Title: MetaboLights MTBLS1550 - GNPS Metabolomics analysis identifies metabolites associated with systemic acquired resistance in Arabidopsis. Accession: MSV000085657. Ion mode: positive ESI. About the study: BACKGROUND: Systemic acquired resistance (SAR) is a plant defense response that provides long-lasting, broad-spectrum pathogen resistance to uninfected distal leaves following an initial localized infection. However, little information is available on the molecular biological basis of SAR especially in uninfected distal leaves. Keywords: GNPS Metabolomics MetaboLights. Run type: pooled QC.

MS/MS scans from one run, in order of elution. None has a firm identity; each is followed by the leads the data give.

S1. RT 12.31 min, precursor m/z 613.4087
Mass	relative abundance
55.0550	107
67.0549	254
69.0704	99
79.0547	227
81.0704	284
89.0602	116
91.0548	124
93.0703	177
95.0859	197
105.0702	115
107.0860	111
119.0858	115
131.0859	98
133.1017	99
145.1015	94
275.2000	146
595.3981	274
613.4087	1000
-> Fragments with one fitting formula: 145.1015 C11H13+, 133.1017 C10H13+, 131.0859 C10H11+, 119.0858 C9H11+, 107.0860 C8H11+, 105.0702 C8H9+, 95.0859 C7H11+, 93.0703 C7H9+, 91.0548 C7H7+, 89.0602 C4H9O2+, 81.0704 C6H9+, 79.0547 C6H7+, 69.0704 C5H9+. Possible markers: 91.0548 (benzyl or tropylium), 89.0602 (polyethylene glycol unit). Formula: undetermined. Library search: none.

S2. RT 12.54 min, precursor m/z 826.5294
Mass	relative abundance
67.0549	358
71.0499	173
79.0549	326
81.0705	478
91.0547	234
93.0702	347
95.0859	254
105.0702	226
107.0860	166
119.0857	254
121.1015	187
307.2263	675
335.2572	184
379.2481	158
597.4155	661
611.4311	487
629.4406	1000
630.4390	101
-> Fragments with one fitting formula: 121.1015 C9H13+, 119.0857 C9H11+, 107.0860 C8H11+, 105.0702 C8H9+, 95.0859 C7H11+, 93.0702 C7H9+, 91.0547 C7H7+, 81.0705 C6H9+, 79.0549 C6H7+. Possible markers: 91.0547 (benzyl or tropylium). Formula: undetermined. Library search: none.

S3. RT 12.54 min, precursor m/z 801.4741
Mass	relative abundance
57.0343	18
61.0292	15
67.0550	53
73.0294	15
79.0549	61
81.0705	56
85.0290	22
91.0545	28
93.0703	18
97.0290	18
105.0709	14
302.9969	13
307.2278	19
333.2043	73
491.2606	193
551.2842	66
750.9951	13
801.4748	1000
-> Fragments with one fitting formula: 97.0290 C5H5O2+, 93.0703 C7H9+, 91.0545 C7H7+, 85.0290 C4H5O2+, 81.0705 C6H9+, 79.0549 C6H7+. Formula: undetermined. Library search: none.

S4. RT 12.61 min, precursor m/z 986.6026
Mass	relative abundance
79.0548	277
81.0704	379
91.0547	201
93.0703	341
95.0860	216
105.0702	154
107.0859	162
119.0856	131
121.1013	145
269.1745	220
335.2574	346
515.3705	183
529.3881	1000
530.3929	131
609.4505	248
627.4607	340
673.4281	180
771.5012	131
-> Fragments with one fitting formula: 121.1013 C9H13+, 119.0856 C9H11+, 107.0859 C8H11+, 105.0702 C8H9+, 95.0860 C7H11+, 93.0703 C7H9+, 91.0547 C7H7+, 81.0704 C6H9+, 79.0548 C6H7+. Possible markers: 91.0547 (benzyl or tropylium). Formula: undetermined. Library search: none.

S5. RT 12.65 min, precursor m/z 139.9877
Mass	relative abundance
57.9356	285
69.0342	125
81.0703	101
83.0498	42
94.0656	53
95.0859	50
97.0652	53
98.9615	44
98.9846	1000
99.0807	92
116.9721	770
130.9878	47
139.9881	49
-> Formula: undetermined. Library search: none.

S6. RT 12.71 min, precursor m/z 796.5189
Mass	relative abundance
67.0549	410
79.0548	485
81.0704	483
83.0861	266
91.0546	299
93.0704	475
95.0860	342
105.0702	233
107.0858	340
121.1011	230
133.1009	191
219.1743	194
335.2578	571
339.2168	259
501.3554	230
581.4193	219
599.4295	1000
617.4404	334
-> Fragments with one fitting formula: 133.1009 C10H13+, 121.1011 C9H13+, 107.0858 C8H11+, 105.0702 C8H9+, 95.0860 C7H11+, 93.0704 C7H9+, 91.0546 C7H7+, 83.0861 C6H11+, 81.0704 C6H9+, 79.0548 C6H7+. Possible markers: 91.0546 (benzyl or tropylium). Formula: undetermined. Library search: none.

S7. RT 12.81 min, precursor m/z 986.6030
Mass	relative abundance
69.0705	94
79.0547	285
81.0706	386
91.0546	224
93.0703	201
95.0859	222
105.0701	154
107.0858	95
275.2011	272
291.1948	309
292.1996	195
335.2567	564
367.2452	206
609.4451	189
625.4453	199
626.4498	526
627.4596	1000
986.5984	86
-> Fragments with one fitting formula: 107.0858 C8H11+, 105.0701 C8H9+, 95.0859 C7H11+, 93.0703 C7H9+, 91.0546 C7H7+, 79.0547 C6H7+, 69.0705 C5H9+. Possible markers: 91.0546 (benzyl or tropylium). Formula: undetermined. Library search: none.

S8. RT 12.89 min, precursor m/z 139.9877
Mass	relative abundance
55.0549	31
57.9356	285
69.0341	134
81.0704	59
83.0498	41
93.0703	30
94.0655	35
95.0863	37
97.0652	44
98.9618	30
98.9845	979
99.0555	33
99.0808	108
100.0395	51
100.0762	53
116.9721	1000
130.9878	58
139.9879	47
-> Formula: undetermined. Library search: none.

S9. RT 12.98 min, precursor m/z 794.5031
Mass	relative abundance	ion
67.0549	218	C5H7+
69.0705	167	C5H9+
79.0548	232	C6H7+
81.0705	207	C6H9+
91.0547	106	C7H7+
93.0703	220	C7H9+
95.0860	107	C7H11+
105.0701	88	C8H9+
107.0860	91	C8H11+
119.0858	93	C9H11+
121.1015	154	C9H13+
291.1952	520	C18H27O3+
307.2264	468	C19H31O3+
365.2315	317
517.3537	97	C31H49O6+
597.4143	1000	C37H57O6+
598.4166	151
615.4230	84
-> C43H72NO12+; most likely C43H68O12 as [M+NH4]+. No structure assigned. (p = 0.89)

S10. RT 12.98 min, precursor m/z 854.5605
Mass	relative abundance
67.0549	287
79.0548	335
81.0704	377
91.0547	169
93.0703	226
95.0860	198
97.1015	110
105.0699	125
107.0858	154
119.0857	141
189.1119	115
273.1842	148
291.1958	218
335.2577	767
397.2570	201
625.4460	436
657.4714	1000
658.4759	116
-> Fragments with one fitting formula: 119.0857 C9H11+, 107.0858 C8H11+, 105.0699 C8H9+, 97.1015 C7H13+, 95.0860 C7H11+, 93.0703 C7H9+, 91.0547 C7H7+, 81.0704 C6H9+, 79.0548 C6H7+. Possible markers: 91.0547 (benzyl or tropylium). Formula: undetermined. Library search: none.

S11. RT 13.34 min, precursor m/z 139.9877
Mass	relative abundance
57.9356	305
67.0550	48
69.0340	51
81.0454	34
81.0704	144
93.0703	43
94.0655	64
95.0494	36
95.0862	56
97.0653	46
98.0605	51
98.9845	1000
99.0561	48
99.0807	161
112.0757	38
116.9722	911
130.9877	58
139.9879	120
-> Formula: undetermined. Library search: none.

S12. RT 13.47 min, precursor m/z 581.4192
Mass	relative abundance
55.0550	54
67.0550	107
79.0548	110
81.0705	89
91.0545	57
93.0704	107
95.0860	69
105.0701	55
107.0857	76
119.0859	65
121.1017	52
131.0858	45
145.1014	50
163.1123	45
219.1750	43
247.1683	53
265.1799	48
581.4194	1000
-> Fragments with one fitting formula: 163.1123 C11H15O+, 145.1014 C11H13+, 131.0858 C10H11+, 121.1017 C9H13+, 119.0859 C9H11+, 107.0857 C8H11+, 105.0701 C8H9+, 95.0860 C7H11+, 93.0704 C7H9+, 91.0545 C7H7+, 81.0705 C6H9+, 79.0548 C6H7+. Possible markers: 91.0545 (benzyl or tropylium). Formula: undetermined. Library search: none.

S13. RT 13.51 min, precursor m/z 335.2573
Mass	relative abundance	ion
55.0549	90	C4H7+
57.0342	95	C3H5O+
67.0549	295	C5H7+
69.0704	81	C5H9+
79.0547	128	C6H7+
81.0704	265	C6H9+
91.0546	93	C7H7+
93.0703	182	C7H9+
95.0860	236	C7H11+
105.0705	30	C8H9+
107.0858	88	C8H11+
109.1014	116	C8H13+
119.0859	34	C9H11+
121.1013	88	C9H13+
123.1168	27	C9H15+
135.1169	67	C10H15+
149.1325	25	C11H17+
335.2576	1000	C21H35O3+ (precursor)
-> A weak lead: MG 18:3, C21H36O4, [M+H-H2O]+. (p = 0.51)

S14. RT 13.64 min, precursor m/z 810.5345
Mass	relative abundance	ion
67.0549	269	C5H7+
79.0548	258	C6H7+
81.0705	216	C6H9+
91.0547	144	C7H7+
93.0704	249	C7H9+
95.0496	127	C6H7O+
95.0859	157	C7H11+
105.0701	131	C8H9+
107.0858	95	C8H11+
119.0857	89	C9H11+
121.1014	154	C9H13+
275.2005	206	C18H27O2+
307.2265	444	C19H31O3+
349.2377	158	C21H33O4+
599.4297	418	C37H59O6+
613.4457	1000	C38H61O6+
614.4486	138
631.4553	183
-> Best ion formula, uncertain: C44H76NO12+. (p = 0.59)

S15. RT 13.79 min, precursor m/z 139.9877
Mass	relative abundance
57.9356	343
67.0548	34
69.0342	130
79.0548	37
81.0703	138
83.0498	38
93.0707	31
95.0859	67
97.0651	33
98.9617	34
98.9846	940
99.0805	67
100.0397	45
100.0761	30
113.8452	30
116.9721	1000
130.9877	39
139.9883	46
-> Formula: undetermined. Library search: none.

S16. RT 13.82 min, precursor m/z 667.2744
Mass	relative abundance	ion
64.9014	11
109.8881	12
371.0604	15
471.1834	14
557.2181	353
557.2982	18
558.2230	83
585.2137	65	C35H29N4O5+ loss of C2H10O3
617.2394	16	C36H33N4O6+ loss of CH6O2
649.2638	139
667.2756	1000	C37H39N4O8+ (precursor)
-> Best ion formula, uncertain: C37H39N4O8+. This scan alone may not settle the call. (p = 0.75)

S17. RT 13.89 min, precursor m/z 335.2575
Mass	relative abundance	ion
55.0551	87	C4H7+
57.0343	88	C3H5O+
67.0549	283	C5H7+
69.0706	57	C5H9+
79.0548	126	C6H7+
81.0705	289	C6H9+
83.0861	37	C6H11+
91.0547	61	C7H7+
93.0703	145	C7H9+
95.0860	218	C7H11+
105.0700	51	C8H9+
107.0858	84	C8H11+
109.1016	105	C8H13+
121.1014	81	C9H13+
123.1168	40	C9H15+
131.0854	37	C10H11+
135.1168	52	C10H15+
335.2575	1000	C21H35O3+ (precursor)
-> A weak lead: MG 18:3, C21H36O4, [M+H-H2O]+. (p = 0.51)

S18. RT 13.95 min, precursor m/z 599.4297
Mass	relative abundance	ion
55.0551	206	C4H7+
67.0550	289	C5H7+
69.0706	324	C5H9+
79.0547	295	C6H7+
81.0705	548	C6H9+
91.0548	241	C7H7+
93.0704	249	C7H9+
95.0857	216	C7H11+
105.0702	178	C8H9+
109.0653	187	C7H9O+
119.0856	179	C9H11+
121.1015	135	C9H13+
149.0963	141	C10H13O+
307.2262	131	C19H31O3+
321.2060	183	C19H29O4+
335.2577	189	C21H35O3+
581.4200	1000	C37H57O5+ loss of H2O
599.4291	772	C37H59O6+ (precursor)
-> Best ion formula, uncertain: C37H59O6+. (p = 0.56)

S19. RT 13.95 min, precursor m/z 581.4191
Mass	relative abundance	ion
67.0550	129	C5H7+
69.0706	225	C5H9+
79.0548	184	C6H7+
81.0705	276	C6H9+
91.0548	155	C7H7+
93.0701	142	C7H9+
95.0860	94	C7H11+
105.0703	92	C8H9+
107.0496	36	C7H7O+
109.0650	150	C7H9O+
119.0858	64	C9H11+
121.1015	81	C9H13+
131.0859	88	C10H11+
133.1015	66	C10H13+
149.0964	103	C10H13O+
151.1121	75	C10H15O+
335.2589	69	C21H35O3+
581.4191	1000	C37H57O5+ (precursor)
-> Best ion formula, uncertain: C37H57O5+. This scan alone may not settle the call. (p = 0.74)

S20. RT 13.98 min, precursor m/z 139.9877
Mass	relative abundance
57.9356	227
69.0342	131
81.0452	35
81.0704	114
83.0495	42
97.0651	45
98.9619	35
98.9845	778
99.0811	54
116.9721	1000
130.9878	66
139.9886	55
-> Formula: undetermined. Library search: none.

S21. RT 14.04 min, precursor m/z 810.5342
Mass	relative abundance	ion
67.0549	226	C5H7+
79.0549	337	C6H7+
81.0706	374	C6H9+
91.0546	207	C7H7+
93.0703	251	C7H9+
95.0860	274	C7H11+
105.0702	97	C8H9+
119.0855	156	C9H11+
121.1016	105	C9H13+
275.2001	305	C18H27O2+
307.2260	1000
349.2367	190	C21H33O4+
381.2627	177
581.4194	427
599.4294	458
613.4439	523
631.4573	354	C38H63O7+
810.5284	251	C44H76NO12+ (precursor)
-> Best ion formula, uncertain: C44H76NO12+. (p = 0.59)

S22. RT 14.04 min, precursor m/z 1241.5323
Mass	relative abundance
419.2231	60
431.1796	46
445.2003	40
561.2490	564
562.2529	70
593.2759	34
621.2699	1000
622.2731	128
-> Best ion formula, uncertain: C72H73N8O12+. Some main peaks are unassigned, so the spectrum may be mixed.

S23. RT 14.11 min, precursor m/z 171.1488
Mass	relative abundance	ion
55.0551	137	C4H7+
57.0705	26	C4H9+
72.0450	520	C3H6NO+ loss of C6H13N
83.0861	156	C6H11+ loss of C3H8N2O
84.0450	64	C4H6NO+ loss of C5H13N
88.0760	24	C4H10NO+ loss of C5H9N
89.0714	576	C3H9N2O+ loss of C6H10
92.0500	32	C6H6N+ loss of C3H13NO
93.0578	65	C6H7N+•
130.0499	81
171.1491	1000	C9H19N2O+ (precursor)
-> C9H19N2O+; most likely C9H18N2O as [M+H]+. No structure assigned. (p = 0.88).
Chance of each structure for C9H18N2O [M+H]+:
  27% 3-Cyclohexyl-1,1-dimethylurea, CN(C)C(=O)NC1CCCCC1
  73% something else

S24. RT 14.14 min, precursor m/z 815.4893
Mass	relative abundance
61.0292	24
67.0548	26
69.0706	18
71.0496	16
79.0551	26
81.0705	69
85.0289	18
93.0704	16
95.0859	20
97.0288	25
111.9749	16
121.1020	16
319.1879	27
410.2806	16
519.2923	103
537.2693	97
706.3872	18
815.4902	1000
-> Fragments with one fitting formula: 97.0288 C5H5O2+, 95.0859 C7H11+, 93.0704 C7H9+, 85.0289 C4H5O2+, 81.0705 C6H9+, 71.0496 C4H7O+, 67.0548 C5H7+. Formula: undetermined. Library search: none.

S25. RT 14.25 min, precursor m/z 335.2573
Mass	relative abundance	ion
55.0551	67	C4H7+
57.0343	65	C3H5O+
67.0550	206	C5H7+
69.0706	59	C5H9+
79.0548	97	C6H7+
81.0704	222	C6H9+
91.0548	64	C7H7+
93.0703	122	C7H9+
95.0860	201	C7H11+
105.0703	61	C8H9+
107.0858	80	C8H11+
109.1014	88	C8H13+
119.0856	41	C9H11+
121.1014	66	C9H13+
123.1167	44	C9H15+
133.1011	43	C10H13+
317.2463	41
335.2576	1000	C21H35O3+ (precursor)
-> A weak lead: MG 18:3, C21H36O4, [M+H-H2O]+. (p = 0.51)
